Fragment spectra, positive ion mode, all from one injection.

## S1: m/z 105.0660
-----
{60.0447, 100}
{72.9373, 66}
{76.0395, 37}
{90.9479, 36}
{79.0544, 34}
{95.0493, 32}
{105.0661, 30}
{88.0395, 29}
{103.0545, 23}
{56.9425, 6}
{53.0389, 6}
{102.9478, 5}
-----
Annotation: Mass differences fit NH3 to 88.0395, CH3NO to 60.0447. By mass alone: 88.0395 C3H6NO2+, 76.0395 C2H6NO2+, 60.0447 C2H6NO+, 53.0389 C4H5+. No confident formula. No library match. Retention 131 s.

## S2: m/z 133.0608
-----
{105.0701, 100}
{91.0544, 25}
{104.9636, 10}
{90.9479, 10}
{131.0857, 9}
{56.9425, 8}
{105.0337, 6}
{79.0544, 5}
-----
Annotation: By mass alone: 79.0544 C6H7+. No confident formula. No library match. Retention 128 s.

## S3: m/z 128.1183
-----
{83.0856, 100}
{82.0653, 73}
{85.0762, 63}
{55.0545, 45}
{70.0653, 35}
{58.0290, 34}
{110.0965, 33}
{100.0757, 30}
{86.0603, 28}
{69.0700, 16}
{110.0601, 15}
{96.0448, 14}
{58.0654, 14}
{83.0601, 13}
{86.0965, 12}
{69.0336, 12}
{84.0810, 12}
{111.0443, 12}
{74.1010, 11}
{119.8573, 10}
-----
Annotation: Composition C6H14N3+; not identified further. Retention 131 s.

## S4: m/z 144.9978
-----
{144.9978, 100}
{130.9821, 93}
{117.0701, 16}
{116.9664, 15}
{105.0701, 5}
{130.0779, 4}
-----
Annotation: Likely inorganic or metal-containing ion. Retention 133 s.

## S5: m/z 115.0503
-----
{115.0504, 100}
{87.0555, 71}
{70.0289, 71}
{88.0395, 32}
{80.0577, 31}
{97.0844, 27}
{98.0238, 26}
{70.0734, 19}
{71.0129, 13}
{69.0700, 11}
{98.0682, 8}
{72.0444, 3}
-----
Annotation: Likely formula C4H6N2O2 ([M+H]+, ion C4H7N2O2+). Retention 129 s.
Assigned peaks: m/z 70.0289 C3H4NO+ (loss of CH3NO) | m/z 71.0129 C3H3O2+ (loss of CH4N2) | m/z 72.0444 C3H6NO+ (loss of HNCO) | m/z 87.0555 C3H7N2O+ (loss of CO) | m/z 88.0395 C3H6NO2+ (loss of HCN) | m/z 98.0238 C4H4NO2+ (loss of NH3) | m/z 115.0504 precursor
Chance of each structure for C4H6N2O2 [M+H]+: 0.06 3-amino-5-hydroxy-3,4-dihydropyrrol-2-one, NC1CC(O)=NC1=O | 0.04 2,5-Diketopiperazine, OC1=NCC(O)=NC1 | 0.90 not listed

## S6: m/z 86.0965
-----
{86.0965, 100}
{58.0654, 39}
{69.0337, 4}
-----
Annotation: Likely formula C5H11N ([M+H]+, ion C5H12N+). Likely class: Organonitrogen compounds. Retention 129 s.
Assigned peaks: m/z 58.0654 C3H8N+ (loss of C2H4) | m/z 86.0965 precursor
Chance of each structure for C5H11N [M+H]+: 0.06 2-ethyl-1-methylaziridine, CCC1CN1C | 0.03 N-ethylcyclopropanamine, CCNC1CC1 | 0.03 2-ethyl-3-methylaziridine, CCC1NC1C | 0.88 not listed

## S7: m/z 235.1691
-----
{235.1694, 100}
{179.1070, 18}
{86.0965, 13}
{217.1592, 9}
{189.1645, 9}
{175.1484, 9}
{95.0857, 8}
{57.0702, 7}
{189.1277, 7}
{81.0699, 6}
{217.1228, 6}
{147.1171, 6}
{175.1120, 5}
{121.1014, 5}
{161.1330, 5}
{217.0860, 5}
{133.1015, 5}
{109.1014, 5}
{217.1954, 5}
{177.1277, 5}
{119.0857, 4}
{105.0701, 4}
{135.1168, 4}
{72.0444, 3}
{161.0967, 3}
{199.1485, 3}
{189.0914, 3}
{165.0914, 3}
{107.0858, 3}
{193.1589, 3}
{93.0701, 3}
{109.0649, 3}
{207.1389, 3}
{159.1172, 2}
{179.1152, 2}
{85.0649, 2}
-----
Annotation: Mass differences fit H2O to 217.1592, CH2O2 to 189.1645, C4H8 to 179.1070, C2H4O2 to 175.1484. By mass alone: 161.1330 C12H17+, 159.1172 C12H15+, 147.1171 C11H15+, 135.1168 C10H15+, 133.1015 C10H13+, 121.1014 C9H13+, 119.0857 C9H11+, 109.1014 C8H13+, 109.0649 C7H9O+, 107.0858 C8H11+, 105.0701 C8H9+, 95.0857 C7H11+, 93.0701 C7H9+, 86.0965 C5H12N+, 85.0649 C5H9O+, 81.0699 C6H9+, 57.0702 C4H9+. Often a marker: 86.0965 (leucine or isoleucine immonium); isomers are possible. No confident formula. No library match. Retention 125 s.

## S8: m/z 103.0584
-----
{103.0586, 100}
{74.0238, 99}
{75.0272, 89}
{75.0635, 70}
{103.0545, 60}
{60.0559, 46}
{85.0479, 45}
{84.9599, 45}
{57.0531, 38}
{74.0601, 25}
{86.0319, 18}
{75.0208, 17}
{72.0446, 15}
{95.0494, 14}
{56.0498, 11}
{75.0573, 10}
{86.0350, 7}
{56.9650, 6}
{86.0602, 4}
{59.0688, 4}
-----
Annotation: Composition C4H8NO2+; not identified further. The selected precursor is its M+1 isotope peak. Retention 116 s.

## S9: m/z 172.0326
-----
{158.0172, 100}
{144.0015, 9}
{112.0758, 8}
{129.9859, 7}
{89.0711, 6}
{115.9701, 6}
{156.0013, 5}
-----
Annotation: Likely metal adduct ion. Retention 126 s.

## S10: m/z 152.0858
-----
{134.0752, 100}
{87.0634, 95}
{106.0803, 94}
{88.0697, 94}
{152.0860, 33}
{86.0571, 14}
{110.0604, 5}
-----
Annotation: Mass differences fit H2O to 134.0752, CH2O2 to 106.0803, CH2O2 + H2O to 88.0697. No confident formula. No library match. Retention 115 s.

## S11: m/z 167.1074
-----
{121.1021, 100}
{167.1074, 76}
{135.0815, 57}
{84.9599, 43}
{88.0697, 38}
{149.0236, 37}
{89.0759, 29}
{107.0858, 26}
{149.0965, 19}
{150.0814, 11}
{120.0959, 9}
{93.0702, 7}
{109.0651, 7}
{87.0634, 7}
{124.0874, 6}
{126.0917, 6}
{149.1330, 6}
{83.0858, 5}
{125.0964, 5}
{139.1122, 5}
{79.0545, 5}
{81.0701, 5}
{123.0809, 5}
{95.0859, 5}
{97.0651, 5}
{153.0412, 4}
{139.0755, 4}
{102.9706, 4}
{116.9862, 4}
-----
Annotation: Likely formula C10H14O2 ([M+H]+, ion C10H15O2+). Retention 135 s.
Assigned peaks: m/z 79.0545 C6H7+ (loss of C4H8O2) | m/z 81.0701 C6H9+ (loss of C4H6O2) | m/z 83.0858 C6H11+ (loss of C4H4O2) | m/z 93.0702 C7H9+ (loss of C3H6O2) | m/z 95.0859 C7H11+ (loss of C3H4O2) | m/z 97.0651 C6H9O+ (loss of C4H6O) | m/z 107.0858 C8H11+ (loss of C2H4O2) | m/z 109.0651 C7H9O+ (loss of C3H6O) | m/z 121.1021 C9H13+ (loss of CH2O2) | m/z 123.0809 C8H11O+ (loss of C2H4O) | m/z 125.0964 C8H13O+ (loss of C2H2O) | m/z 135.0815 C9H11O+ (loss of CH4O) | m/z 139.0755 C8H11O2+ (loss of C2H4) | m/z 139.1122 C9H15O+ (loss of CO) | m/z 149.0965 C10H13O+ (loss of H2O) | m/z 167.1074 precursor

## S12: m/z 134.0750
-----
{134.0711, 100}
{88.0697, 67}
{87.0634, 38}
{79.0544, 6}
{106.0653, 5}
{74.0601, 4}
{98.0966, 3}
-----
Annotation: Mass differences fit CH2O2 to 88.0697. No confident formula. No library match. Retention 117 s.

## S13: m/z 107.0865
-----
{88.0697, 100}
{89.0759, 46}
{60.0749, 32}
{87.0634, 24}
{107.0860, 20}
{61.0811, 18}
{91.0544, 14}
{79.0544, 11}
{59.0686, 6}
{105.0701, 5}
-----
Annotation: Mass differences fit C2H4 to 79.0544, CH2O2 to 61.0811. By mass alone: 105.0701 C8H9+, 91.0544 C7H7+, 79.0544 C6H7+. No confident formula. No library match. Retention 114 s.

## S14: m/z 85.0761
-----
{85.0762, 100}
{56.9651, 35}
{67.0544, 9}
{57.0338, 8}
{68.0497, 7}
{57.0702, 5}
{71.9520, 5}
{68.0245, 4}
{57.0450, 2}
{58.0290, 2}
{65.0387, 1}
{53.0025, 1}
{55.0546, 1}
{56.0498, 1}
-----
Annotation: Ion formula probably C4H9N2+. Retention 130 s.

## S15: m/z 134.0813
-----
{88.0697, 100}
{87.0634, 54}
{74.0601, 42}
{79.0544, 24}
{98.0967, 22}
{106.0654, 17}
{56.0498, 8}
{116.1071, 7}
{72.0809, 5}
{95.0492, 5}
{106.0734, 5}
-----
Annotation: Mass differences fit C2H4O2 to 74.0601. By mass alone: 74.0601 C3H8NO+, 72.0809 C4H10N+, 56.0498 C3H6N+. No confident formula. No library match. Retention 121 s.

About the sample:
Acquired on: Q Exactive HF
Setting: river, Luxembourg monitoring
Method: LC-HRMS Q Exactive HF, positive mode
Material: river surface water
Extract: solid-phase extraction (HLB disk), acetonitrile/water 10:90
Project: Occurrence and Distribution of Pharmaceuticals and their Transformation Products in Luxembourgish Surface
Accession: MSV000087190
